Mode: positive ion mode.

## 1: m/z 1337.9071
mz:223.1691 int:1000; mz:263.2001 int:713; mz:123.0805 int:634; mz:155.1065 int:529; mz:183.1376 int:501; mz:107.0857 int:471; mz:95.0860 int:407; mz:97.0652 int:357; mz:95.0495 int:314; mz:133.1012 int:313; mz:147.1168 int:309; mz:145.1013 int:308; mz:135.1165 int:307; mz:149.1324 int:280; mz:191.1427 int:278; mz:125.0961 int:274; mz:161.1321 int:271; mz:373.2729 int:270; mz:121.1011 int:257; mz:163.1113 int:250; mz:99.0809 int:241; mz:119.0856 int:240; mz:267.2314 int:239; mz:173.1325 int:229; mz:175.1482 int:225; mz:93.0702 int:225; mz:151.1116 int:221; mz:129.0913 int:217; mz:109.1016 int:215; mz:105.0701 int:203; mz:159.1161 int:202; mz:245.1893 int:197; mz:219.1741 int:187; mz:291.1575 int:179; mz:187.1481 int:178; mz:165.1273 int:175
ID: Small ions: 173.1325 C13H17+, 149.1324 C11H17+, 147.1168 C11H15+, 145.1013 C11H13+, 133.1012 C10H13+, 129.0913 C7H13O2+, 121.1011 C9H13+, 119.0856 C9H11+, 109.1016 C8H13+, 107.0857 C8H11+, 105.0701 C8H9+, 99.0809 C6H11O+, 97.0652 C6H9O+, 95.0860 C7H11+, 95.0495 C6H7O+, 93.0702 C7H9+. RT 1456 s.

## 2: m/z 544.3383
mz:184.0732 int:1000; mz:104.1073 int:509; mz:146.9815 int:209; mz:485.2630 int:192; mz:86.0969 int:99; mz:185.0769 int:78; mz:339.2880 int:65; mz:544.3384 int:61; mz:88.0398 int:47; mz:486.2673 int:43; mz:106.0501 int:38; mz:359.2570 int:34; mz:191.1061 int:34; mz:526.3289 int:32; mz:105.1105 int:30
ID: Small ions: 104.1073 C5H14NO+, 86.0969 C5H12N+. Possible markers: 104.1073 (choline). RT 1456 s.

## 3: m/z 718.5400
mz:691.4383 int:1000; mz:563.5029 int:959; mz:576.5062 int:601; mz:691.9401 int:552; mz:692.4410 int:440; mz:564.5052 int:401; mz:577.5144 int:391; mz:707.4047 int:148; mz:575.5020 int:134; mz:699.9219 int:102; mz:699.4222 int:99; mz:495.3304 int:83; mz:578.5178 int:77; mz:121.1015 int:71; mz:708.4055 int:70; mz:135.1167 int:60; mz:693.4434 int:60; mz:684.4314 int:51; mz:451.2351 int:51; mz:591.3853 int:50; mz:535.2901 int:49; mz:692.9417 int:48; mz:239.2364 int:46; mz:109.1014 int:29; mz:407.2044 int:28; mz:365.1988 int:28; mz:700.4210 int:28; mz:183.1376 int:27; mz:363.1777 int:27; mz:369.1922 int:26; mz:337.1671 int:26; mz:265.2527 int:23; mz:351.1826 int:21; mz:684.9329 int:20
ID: Small ions: 135.1167 C10H15+, 121.1015 C9H13+. RT 1458 s.

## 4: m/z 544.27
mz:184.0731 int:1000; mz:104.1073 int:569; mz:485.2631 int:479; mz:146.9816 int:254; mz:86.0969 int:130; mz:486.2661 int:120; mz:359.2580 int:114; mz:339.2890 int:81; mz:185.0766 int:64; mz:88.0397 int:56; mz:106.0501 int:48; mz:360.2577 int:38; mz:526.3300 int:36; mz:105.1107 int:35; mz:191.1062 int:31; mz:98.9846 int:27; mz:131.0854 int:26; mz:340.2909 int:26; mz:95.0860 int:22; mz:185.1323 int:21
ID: Small ions: 104.1073 C5H14NO+, 88.0397 C3H6NO2+, 86.0969 C5H12N+. Possible markers: 104.1073 (choline). RT 1458 s.

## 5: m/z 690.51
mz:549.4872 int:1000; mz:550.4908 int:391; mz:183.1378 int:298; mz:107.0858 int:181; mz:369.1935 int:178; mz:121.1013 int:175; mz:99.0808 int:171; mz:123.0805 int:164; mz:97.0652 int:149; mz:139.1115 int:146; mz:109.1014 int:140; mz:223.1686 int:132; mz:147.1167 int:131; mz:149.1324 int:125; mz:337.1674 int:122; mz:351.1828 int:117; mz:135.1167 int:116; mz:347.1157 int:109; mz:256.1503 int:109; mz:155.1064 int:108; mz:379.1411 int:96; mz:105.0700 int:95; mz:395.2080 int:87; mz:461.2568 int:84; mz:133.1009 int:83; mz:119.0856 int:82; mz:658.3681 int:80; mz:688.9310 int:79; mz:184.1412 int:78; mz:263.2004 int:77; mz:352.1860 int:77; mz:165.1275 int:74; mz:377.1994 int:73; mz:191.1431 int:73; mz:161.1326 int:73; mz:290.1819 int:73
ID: Small ions: 161.1326 C12H17+, 149.1324 C11H17+, 147.1167 C11H15+, 135.1167 C10H15+, 133.1009 C10H13+, 123.0805 C8H11O+, 121.1013 C9H13+, 119.0856 C9H11+, 109.1014 C8H13+, 107.0858 C8H11+, 105.0700 C8H9+, 99.0808 C6H11O+, 97.0652 C6H9O+. RT 1460 s.

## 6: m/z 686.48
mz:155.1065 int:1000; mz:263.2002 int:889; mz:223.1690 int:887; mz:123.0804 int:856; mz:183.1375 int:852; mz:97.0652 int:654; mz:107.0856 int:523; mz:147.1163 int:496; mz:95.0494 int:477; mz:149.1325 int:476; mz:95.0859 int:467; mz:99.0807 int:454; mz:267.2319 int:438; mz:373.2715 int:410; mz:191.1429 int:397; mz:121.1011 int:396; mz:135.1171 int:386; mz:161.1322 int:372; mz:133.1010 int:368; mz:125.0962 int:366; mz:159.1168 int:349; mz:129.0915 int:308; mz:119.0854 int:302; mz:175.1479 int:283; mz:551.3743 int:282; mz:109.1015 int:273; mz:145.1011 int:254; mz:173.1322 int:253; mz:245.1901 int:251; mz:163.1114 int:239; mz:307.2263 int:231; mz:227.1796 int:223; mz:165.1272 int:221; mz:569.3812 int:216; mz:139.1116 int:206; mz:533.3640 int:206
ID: Small ions: 159.1168 C12H15+, 149.1325 C11H17+, 145.1011 C11H13+, 135.1171 C10H15+, 133.1010 C10H13+, 129.0915 C7H13O2+, 125.0962 C8H13O+, 121.1011 C9H13+, 119.0854 C9H11+, 109.1015 C8H13+, 107.0856 C8H11+, 99.0807 C6H11O+, 97.0652 C6H9O+, 95.0859 C7H11+, 95.0494 C6H7O+. RT 1461 s.

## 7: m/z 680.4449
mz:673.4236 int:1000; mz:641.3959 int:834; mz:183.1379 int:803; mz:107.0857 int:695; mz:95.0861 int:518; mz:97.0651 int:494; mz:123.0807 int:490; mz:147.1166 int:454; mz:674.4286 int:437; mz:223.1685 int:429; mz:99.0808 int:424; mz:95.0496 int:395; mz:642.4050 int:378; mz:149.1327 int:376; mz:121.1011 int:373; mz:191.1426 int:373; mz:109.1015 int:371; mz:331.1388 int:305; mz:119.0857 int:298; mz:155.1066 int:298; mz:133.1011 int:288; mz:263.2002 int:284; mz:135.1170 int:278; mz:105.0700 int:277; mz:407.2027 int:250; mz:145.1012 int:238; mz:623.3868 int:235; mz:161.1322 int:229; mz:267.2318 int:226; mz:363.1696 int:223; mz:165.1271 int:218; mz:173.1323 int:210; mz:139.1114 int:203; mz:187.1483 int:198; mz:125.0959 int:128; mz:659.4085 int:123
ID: Small ions: 173.1323 C13H17+, 149.1327 C11H17+, 147.1166 C11H15+, 145.1012 C11H13+, 135.1170 C10H15+, 133.1011 C10H13+, 123.0807 C8H11O+, 121.1011 C9H13+, 119.0857 C9H11+, 109.1015 C8H13+, 107.0857 C8H11+, 105.0700 C8H9+, 99.0808 C6H11O+, 97.0651 C6H9O+, 95.0861 C7H11+, 95.0496 C6H7O+. RT 1462 s.

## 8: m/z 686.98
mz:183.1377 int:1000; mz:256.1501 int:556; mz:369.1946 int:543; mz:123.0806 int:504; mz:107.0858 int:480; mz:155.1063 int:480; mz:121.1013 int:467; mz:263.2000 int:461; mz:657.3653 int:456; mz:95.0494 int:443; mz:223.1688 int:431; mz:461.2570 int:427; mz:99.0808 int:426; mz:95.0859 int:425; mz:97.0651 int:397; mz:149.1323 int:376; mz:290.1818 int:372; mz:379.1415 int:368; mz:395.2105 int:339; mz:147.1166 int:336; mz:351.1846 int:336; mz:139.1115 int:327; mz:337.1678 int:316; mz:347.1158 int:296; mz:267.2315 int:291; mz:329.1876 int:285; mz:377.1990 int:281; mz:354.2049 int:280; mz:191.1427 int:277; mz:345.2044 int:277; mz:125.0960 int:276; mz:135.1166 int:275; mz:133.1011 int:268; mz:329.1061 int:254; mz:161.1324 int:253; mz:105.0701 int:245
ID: Small ions: 161.1324 C12H17+, 149.1323 C11H17+, 147.1166 C11H15+, 135.1166 C10H15+, 133.1011 C10H13+, 123.0806 C8H11O+, 121.1013 C9H13+, 107.0858 C8H11+, 105.0701 C8H9+, 99.0808 C6H11O+, 97.0651 C6H9O+, 95.0859 C7H11+, 95.0494 C6H7O+. RT 1463 s.

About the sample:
Species: Theonella swinhoei
MS platform: Q Exactive
Preparation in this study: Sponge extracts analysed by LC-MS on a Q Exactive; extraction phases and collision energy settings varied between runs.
Material: sponge tissue
Title: Theonella swinhoei (white chemotype)
Repository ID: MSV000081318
